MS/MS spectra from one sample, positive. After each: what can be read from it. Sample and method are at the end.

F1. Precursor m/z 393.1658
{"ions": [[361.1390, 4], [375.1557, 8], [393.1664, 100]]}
Main product ions: 375.1557 C22H24NaO4+, 361.1390 C21H22NaO4+. Tentative composition C22H26NaO5+. RT 3.1 min.

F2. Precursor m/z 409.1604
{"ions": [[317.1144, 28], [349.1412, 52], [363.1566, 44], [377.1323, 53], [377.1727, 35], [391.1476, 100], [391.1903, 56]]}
Tentative composition C22H26NaO6+. This scan alone may not settle the call. RT 3.1 min.

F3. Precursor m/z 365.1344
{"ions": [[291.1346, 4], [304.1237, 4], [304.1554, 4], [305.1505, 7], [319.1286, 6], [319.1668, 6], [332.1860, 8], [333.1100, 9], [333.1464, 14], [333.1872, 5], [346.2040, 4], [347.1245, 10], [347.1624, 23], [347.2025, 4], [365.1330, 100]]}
Tentative composition C17H21N2O7+. This scan alone may not settle the call. RT 3.1 min.

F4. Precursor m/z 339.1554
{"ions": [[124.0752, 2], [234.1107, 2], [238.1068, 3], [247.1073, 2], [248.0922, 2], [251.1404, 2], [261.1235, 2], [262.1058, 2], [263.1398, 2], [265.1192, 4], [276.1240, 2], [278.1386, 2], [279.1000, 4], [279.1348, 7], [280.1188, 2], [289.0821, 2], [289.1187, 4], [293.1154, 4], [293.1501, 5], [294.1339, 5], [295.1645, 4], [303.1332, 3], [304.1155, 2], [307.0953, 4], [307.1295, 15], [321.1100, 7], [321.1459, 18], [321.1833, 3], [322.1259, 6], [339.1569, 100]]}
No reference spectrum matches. No formula scored well. Mass differences fit CH4O to 307.1295, CH3NO to 294.1339, CH2O2 to 293.1501, C2H4O2 to 279.1348. Small ions: 124.0752 C7H10NO+. RT 3.1 min.

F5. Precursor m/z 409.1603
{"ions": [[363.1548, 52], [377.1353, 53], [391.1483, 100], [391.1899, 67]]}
Tentative composition C22H26NaO6+. This scan alone may not settle the call. RT 3.1 min.

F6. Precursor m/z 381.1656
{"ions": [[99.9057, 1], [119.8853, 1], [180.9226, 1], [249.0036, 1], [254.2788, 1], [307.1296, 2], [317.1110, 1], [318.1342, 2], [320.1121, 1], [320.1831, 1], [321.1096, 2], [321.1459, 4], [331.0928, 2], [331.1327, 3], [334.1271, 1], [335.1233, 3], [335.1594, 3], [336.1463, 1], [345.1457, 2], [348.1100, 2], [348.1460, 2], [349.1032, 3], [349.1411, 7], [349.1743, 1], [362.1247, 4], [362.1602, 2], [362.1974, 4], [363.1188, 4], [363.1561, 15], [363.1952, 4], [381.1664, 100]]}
Tentative composition C19H21N6O3+. This scan alone may not settle the call. RT 3.1 min.

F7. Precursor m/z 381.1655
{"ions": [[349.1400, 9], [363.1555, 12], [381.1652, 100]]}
Tentative composition C19H21N6O3+. This scan alone may not settle the call. RT 3.2 min.

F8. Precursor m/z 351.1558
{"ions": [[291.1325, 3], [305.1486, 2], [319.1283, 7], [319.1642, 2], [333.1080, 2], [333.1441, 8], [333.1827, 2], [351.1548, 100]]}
Likely metal adduct ion. RT 3.2 min.

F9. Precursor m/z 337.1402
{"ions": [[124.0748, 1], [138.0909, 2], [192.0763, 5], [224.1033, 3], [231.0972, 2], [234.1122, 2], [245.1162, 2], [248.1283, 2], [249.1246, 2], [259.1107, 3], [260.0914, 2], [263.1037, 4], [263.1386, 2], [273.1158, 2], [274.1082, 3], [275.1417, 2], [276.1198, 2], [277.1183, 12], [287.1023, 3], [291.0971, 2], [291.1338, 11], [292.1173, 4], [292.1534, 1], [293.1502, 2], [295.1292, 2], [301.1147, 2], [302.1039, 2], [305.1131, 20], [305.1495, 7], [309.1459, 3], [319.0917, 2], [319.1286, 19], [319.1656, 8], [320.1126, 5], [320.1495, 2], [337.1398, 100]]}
Fragments: 319.1286 C16H19N2O5+, 305.1131 C15H17N2O5+. Tentative composition C16H21N2O6+. RT 3.3 min.

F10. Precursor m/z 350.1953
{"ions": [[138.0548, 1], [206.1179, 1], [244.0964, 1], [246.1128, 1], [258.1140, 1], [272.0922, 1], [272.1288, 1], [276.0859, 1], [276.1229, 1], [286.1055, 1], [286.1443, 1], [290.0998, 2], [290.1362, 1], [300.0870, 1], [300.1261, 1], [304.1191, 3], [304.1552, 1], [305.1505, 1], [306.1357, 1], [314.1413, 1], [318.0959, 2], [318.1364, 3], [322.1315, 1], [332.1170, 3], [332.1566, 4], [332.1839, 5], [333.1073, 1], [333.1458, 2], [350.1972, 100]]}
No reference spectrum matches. No formula scored well. Mass differences fit H2O to 332.1839. Small ions: 138.0548 C7H8NO2+. RT 3.3 min.

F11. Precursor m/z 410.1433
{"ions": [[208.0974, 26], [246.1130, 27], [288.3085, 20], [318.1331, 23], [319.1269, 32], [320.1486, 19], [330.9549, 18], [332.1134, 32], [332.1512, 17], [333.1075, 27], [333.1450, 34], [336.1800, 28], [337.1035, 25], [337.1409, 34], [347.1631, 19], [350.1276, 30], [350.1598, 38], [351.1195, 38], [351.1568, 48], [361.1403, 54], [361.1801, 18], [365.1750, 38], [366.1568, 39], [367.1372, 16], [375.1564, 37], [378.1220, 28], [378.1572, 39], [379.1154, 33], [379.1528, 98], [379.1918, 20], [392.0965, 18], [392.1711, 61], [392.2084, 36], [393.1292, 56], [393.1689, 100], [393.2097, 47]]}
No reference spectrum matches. No formula scored well. Mass differences fit HNCO to 367.1372. RT 3.3 min.

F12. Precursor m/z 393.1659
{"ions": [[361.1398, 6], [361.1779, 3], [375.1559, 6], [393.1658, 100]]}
Fragments: 375.1559 C22H24NaO4+, 361.1398 C21H22NaO4+. Tentative composition C22H26NaO5+. RT 3.3 min.

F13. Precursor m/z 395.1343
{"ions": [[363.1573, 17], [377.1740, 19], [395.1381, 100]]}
Tentative composition C19H23O9+. This scan alone may not settle the call. RT 3.4 min.

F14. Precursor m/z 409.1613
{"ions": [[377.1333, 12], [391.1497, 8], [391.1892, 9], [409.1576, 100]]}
Assigned ions: 391.1497 C22H24NaO5+, 377.1333 C21H22NaO5+. Tentative composition C22H26NaO6+. RT 3.4 min.

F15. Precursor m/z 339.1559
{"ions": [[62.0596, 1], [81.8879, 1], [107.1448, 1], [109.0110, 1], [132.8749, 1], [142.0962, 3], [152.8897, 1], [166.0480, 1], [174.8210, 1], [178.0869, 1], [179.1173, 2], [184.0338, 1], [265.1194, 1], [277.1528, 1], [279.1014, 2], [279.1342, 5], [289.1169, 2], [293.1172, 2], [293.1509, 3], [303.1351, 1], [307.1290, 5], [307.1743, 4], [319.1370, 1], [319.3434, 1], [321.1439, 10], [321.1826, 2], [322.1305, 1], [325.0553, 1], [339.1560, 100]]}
Assigned ions: 321.1439 C17H17N6O+, 307.1290 C16H15N6O+. Tentative composition C17H19N6O2+. RT 3.4 min.

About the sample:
Source given for the study: environmental samples
Mass spectrometer: Q Exactive
Study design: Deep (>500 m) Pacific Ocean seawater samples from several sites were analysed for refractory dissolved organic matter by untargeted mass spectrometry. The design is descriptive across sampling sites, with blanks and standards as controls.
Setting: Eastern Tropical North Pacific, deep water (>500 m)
Material: deep seawater dissolved organic matter
Title: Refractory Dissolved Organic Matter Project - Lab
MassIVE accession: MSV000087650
